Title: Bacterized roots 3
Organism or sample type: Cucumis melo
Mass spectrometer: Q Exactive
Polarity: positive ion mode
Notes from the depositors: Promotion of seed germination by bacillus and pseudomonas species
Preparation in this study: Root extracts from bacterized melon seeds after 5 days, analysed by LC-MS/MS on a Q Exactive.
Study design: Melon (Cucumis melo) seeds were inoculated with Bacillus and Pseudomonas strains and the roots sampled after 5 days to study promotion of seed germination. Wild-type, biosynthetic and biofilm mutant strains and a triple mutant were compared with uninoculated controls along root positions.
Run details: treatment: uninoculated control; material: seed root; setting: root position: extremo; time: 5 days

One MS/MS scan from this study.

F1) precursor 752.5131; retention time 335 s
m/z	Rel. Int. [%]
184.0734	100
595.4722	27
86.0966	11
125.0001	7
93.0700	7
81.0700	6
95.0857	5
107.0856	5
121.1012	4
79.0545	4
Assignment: By mass alone: 93.0700 C7H9+, 86.0966 C5H12N+, 81.0700 C6H9+. Candidate ion formulas, none certain: C42H76NO6P2+ 0.11. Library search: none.
